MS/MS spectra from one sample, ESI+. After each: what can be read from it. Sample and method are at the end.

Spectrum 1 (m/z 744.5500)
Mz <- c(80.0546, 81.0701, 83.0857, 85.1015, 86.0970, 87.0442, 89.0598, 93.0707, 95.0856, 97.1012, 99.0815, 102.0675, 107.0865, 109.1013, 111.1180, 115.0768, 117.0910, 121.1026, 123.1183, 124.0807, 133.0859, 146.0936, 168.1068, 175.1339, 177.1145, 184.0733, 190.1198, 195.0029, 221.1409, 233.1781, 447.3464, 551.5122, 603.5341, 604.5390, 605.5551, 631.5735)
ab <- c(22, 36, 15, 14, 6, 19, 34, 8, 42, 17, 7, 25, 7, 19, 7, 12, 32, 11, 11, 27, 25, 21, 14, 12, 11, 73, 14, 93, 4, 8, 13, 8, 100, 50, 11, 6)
No confident formula. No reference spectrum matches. It comes off at 325 s.

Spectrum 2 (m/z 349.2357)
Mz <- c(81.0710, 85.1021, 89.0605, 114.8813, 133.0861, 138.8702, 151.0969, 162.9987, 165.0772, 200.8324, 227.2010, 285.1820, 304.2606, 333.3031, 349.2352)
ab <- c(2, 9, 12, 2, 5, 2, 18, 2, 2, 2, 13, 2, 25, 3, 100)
Tentative composition C19H34NaO4+. A better scan would help confirm this. It comes off at 326 s.
Peak formulas, by exact mass: 349.2352: precursor | 227.2010: C14H27O2+ | 151.0969: C6H15O4+ | 85.1021: C6H13+

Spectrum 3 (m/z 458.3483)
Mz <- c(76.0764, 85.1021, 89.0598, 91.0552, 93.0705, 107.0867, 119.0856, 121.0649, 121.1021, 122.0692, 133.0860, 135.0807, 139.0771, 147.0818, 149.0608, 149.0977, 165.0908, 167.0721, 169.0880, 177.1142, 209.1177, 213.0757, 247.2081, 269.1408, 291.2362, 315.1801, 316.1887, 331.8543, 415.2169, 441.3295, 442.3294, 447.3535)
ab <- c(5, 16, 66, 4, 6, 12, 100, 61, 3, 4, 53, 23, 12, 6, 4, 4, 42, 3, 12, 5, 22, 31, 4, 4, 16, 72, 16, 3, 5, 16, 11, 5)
[M+NH4]+ of C25H44O6; a weak lead is CCCCCCCCCc1ccc(OCCOCCOCCOCCOCCO)cc1 or something close to it. It comes off at 325 s.
Peak formulas, by exact mass: 315.1801: C16H27O6+ | 213.0757: C10H13O5+ | 209.1177: C12H17O3+ | 169.0880: C12H11N+• | 165.0908: C10H13O2+ | 135.0807: C9H11O+ | 121.0649: C8H9O+ | 119.0856: C9H11+ | 93.0705: C7H9+ | 91.0552: C7H7+ | 85.1021: C6H13+
Possible structures for C25H44O6 [M+NH4]+ (probability): CCCCCCC(C)(C)c1ccc(OCCOCCOCCOCCOCCO)cc1, p=0.28 | CCCCCCCCCc1ccc(OCCOCCOCCOCCOCCO)cc1, p=0.14 | not listed, p=0.58

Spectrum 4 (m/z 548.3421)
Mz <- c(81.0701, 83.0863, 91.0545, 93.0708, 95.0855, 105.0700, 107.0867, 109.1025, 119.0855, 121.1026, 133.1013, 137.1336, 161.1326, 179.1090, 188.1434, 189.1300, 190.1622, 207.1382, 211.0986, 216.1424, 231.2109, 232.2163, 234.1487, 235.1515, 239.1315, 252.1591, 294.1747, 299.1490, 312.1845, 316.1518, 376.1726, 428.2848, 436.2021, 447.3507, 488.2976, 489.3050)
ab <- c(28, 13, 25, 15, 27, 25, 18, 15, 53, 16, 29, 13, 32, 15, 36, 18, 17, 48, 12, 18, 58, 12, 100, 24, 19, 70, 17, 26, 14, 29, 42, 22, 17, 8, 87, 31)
Tentative composition C27H50NO10+. A better scan would help confirm this. It comes off at 328 s.
Peak formulas, by exact mass: 489.3050: C25H45O9+ | 488.2976: C25H44O9+• | 428.2848: C19H42NO9+ | 376.1726: C17H28O9+• | 316.1518: C15H24O7+• | 299.1490: C15H23O6+ | 252.1591: C14H22NO3+ | 239.1315: C16H17NO+• | 234.1487: C14H20NO2+ | 231.2109: C17H27+ | 211.0986: C14H13NO+• | 207.1382: C13H19O2+ | 188.1434: C13H18N+ | 161.1326: C12H17+ | 133.1013: C10H13+ | 119.0855: C9H11+ | 105.0700: C8H9+ | 95.0855: C7H11+ | 93.0708: C7H9+ | 91.0545: C7H7+ | 83.0863: C6H11+ | 81.0701: C6H9+

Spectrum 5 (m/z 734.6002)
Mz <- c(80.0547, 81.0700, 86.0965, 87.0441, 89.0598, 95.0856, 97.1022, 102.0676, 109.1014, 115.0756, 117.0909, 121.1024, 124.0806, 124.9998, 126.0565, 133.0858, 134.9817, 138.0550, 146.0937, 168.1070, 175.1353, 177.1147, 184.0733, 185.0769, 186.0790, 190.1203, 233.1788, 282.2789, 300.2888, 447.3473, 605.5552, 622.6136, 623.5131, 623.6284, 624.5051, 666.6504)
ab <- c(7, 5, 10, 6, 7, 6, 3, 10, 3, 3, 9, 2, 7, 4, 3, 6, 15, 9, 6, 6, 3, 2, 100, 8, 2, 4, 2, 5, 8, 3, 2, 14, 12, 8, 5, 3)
No confident formula. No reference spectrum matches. It comes off at 327 s.

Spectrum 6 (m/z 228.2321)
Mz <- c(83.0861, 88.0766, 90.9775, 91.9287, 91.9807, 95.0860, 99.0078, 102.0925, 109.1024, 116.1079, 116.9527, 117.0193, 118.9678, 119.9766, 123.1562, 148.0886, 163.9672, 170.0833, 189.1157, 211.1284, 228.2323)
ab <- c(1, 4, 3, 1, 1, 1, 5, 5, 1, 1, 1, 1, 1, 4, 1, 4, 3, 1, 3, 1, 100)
Ion C14H30NO+, likely [M+H]+ of C14H29NO; structure open. It comes off at 324 s.

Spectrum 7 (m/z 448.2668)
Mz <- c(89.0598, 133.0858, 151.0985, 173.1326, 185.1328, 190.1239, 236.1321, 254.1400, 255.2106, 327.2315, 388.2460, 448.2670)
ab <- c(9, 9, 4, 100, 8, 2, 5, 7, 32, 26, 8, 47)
Tentative composition C23H39NNaO6+. Another ion of the same compound would help confirm this. It comes off at 325 s.
Peak formulas, by exact mass: 448.2670: precursor | 388.2460: C21H35NNaO4+ | 327.2315: C22H31O2+ | 255.2106: C19H27+ | 185.1328: C14H17+ | 173.1326: C13H17+

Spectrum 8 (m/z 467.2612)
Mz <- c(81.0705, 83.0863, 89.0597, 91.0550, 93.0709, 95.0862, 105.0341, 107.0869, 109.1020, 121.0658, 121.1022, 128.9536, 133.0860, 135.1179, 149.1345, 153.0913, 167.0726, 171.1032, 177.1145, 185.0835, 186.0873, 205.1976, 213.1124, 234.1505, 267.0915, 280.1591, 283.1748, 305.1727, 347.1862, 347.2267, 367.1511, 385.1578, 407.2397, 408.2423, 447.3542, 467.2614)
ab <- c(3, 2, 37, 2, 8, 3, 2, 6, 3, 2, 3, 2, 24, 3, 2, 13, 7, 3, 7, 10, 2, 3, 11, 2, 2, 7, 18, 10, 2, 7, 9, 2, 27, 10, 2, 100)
Precursor loses C2H4O2 to 407.2397. No confident formula. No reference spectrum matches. It comes off at 326 s.

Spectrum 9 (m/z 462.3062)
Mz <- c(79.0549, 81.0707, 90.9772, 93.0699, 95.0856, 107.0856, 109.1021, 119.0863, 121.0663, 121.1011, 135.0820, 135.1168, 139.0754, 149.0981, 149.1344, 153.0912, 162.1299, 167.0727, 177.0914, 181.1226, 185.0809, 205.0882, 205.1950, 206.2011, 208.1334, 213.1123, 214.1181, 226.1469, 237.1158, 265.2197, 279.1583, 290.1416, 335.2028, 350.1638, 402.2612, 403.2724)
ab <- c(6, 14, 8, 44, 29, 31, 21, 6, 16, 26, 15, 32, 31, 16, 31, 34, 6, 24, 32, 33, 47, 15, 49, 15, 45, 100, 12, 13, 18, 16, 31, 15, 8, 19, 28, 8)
Candidate ion formulas, none certain: C23H44NO8+ (score 0.52, explains 83%). Assuming C23H44NO8+: fragments: 213.1123 C11H17O4+, 208.1334 C12H18NO2+, 205.1950 C15H25+, 185.0809 C9H13O4+, 181.1226 C11H17O2+, 177.0914 C11H13O2+, 153.0912 C9H13O2+, 139.0754 C8H11O2+, 135.1168 C10H15+, 121.1011 C9H13+, 119.0863 C9H11+, 109.1021 C8H13+, 107.0856 C8H11+, 95.0856 C7H11+, 93.0699 C7H9+, 81.0707 C6H9+, 79.0549 C6H7+. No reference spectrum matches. It comes off at 326 s.

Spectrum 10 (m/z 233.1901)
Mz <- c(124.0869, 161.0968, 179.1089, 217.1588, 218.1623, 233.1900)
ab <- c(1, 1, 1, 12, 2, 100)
Ion C16H25O+, likely [M+H]+ of C16H24O; structure open. It comes off at 324 s.
Peak formulas, by exact mass: 233.1900: precursor | 217.1588: C15H21O+ | 161.0968: C11H13O+
Possible structures for C16H24O [M+H]+ (probability): 1-(3,5-ditert-butylphenyl)ethanone, CC(=O)c1cc(C(C)(C)C)cc(C(C)(C)C)c1, p=0.11 | p-Octylacetophenone, CCCCCCCCc1ccc(C(C)=O)cc1, p=0.04 | not listed, p=0.85

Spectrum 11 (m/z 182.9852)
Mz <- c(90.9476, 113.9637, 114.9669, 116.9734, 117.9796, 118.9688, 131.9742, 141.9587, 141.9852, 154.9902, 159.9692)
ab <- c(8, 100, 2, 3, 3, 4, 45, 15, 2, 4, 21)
Likely inorganic or metal-containing ion. It comes off at 323 s.

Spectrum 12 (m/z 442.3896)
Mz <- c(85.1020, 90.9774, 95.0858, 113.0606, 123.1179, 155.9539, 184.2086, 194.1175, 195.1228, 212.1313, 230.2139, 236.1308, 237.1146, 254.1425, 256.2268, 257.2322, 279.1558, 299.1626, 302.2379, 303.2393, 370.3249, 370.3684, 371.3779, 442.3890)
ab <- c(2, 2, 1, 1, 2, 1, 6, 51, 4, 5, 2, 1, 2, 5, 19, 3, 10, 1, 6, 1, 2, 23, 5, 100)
Candidate ion formulas, none certain: C26H52NO4+ (score 0.61, explains 43%). If right, neutral C26H51NO4, [M+H]+. Assuming C26H52NO4+: fragment formulas: 370.3684 C23H48NO2+, 256.2268 C15H30NO2+, 194.1175 C11H16NO2+. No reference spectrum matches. It comes off at 327 s.

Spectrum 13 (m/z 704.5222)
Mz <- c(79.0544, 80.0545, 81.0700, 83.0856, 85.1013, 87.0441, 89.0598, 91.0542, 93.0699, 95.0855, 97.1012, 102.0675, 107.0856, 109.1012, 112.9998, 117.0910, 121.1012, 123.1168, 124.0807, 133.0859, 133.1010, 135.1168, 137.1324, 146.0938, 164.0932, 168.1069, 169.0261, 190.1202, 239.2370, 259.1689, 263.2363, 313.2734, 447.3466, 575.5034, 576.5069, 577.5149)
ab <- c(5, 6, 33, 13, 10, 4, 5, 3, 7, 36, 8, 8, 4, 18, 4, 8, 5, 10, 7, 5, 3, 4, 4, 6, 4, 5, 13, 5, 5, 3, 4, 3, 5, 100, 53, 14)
Ion C38H75NO8P+, likely [M+NH4]+ of C38H71O8P; structure open. Likely class: Glycerophospholipids. It comes off at 329 s.
Peak formulas, by exact mass: 575.5034: C37H67O4+ | 263.2363: C18H31O+ | 239.2370: C16H31O+ | 169.0261: C4H10O5P+ | 137.1324: C10H17+ | 123.1168: C9H15+ | 121.1012: C9H13+ | 117.0910: C6H13O2+ | 109.1012: C8H13+ | 107.0856: C8H11+ | 97.1012: C7H13+ | 95.0855: C7H11+ | 93.0699: C7H9+ | 85.1013: C6H13+ | 83.0856: C6H11+ | 81.0700: C6H9+ | 79.0544: C6H7+
Possible structures for C38H71O8P [M+NH4]+ (probability): CCCCCC=CCC=CCCCCCCCC(=O)OC(COC(=O)CCCCCCCCCCCCCCC)COP(=O)(O)OC, p=0.30 | CCCCCC=CCC=CCCCCCCCC(=O)OCC(COP(=O)(O)OC)OC(=O)CCCCCCCCCCCCCCC (in silico), p=0.04 | not listed, p=0.66

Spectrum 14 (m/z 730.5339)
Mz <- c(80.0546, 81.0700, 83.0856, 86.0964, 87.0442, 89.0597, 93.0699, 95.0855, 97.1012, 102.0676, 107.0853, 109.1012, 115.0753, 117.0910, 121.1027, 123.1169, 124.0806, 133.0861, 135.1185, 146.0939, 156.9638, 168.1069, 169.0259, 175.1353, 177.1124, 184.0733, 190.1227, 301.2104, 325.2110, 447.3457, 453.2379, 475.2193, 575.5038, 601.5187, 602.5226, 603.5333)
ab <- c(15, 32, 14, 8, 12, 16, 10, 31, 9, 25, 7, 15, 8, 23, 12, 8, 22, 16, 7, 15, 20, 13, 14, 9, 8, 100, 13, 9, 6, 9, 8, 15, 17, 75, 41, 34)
No confident formula. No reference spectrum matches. It comes off at 328 s.

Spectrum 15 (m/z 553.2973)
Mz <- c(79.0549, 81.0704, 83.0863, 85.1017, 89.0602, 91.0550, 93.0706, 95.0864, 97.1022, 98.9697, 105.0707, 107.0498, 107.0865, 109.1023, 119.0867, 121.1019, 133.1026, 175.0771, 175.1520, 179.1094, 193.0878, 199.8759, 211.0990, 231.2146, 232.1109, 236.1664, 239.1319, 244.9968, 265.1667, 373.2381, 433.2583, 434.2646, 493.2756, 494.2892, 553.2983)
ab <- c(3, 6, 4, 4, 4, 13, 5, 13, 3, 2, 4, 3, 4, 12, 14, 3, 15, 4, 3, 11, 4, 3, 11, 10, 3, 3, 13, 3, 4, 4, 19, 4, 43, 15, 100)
Precursor loses C2H4O2 to 493.2756. No confident formula. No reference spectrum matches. It comes off at 327 s.

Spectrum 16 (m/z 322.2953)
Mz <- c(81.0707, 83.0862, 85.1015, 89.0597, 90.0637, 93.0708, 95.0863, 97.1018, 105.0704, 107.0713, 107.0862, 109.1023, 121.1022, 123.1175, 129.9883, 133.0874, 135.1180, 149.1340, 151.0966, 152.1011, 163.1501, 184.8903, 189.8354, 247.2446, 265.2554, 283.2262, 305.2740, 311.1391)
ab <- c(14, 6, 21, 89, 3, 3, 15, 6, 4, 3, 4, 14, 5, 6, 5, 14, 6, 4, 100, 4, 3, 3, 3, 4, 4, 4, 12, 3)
[M+NH4]+ of C17H36O4; a weak lead is 2-[2-(2-undecoxyethoxy)ethoxy]ethanol, CCCCCCCCCCCOCCOCCOCCO or something close to it. Likely class: Organooxygen compounds. It comes off at 323 s.
Peak formulas, by exact mass: 151.0966: C6H15O4+ | 123.1175: C9H15+ | 121.1022: C9H13+ | 97.1018: C7H13+ | 95.0863: C7H11+ | 85.1015: C6H13+ | 83.0862: C6H11+ | 81.0707: C6H9+
Possible structures for C17H36O4 [M+NH4]+ (probability): 2-[2-(2-undecoxyethoxy)ethoxy]ethanol, CCCCCCCCCCCOCCOCCOCCO, p=0.66 | 2-[2-[2-(9-methyldecoxy)ethoxy]ethoxy]ethanol, CC(C)CCCCCCCCOCCOCCOCCO, p=0.07 | not listed, p=0.27

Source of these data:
Species: Zea mays
Mass spectrometer: Q-Exactive
Preparation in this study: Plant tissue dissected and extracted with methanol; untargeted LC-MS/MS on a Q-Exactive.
Treatment: untreated control
Material: corn plant tissue
Extract: methanol
Study: Corn-Bacillus Interaction V
Accession: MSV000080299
